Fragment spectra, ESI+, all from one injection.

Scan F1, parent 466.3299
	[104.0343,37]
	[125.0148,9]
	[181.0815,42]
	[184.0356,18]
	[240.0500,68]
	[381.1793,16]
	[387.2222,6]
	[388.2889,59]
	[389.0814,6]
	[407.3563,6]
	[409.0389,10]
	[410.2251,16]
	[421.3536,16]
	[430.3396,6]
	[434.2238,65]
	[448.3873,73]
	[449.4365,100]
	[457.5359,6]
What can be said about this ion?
Composition C23H49NO6P+; not identified further. This scan alone may not settle the call. It comes off at 16.4 min.

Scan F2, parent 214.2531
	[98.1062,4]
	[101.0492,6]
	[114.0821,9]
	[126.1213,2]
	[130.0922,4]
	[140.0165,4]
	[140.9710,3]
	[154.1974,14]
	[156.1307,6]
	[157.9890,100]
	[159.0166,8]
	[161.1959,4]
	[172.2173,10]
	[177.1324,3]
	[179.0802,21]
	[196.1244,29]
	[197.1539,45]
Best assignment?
Composition C14H32N+; not identified further. Much of the strong signal is not assigned to this ion. It comes off at 16.5 min.

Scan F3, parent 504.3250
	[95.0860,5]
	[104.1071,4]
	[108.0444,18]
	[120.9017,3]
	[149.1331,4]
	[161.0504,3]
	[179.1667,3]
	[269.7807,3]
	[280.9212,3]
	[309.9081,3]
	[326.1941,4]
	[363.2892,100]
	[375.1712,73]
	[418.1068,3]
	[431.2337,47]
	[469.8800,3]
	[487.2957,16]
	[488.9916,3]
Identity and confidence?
Tentative composition C29H47NO4P+. This scan alone may not settle the call. (p = 0.73). It comes off at 16.5 min.

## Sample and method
Source: Homo sapiens
Acquired on: LTQ Orbitrap Velos
Study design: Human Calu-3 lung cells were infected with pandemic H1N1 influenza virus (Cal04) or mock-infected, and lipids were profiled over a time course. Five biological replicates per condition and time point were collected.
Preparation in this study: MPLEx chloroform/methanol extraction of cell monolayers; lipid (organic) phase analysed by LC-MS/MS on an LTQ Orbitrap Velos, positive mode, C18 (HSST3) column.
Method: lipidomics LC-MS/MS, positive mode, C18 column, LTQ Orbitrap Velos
Treatment: mock infection
Strain: Calu-3
Time: 12 h
Extract: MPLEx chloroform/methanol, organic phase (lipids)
Material: cultured lung cells, lipid extract
Study: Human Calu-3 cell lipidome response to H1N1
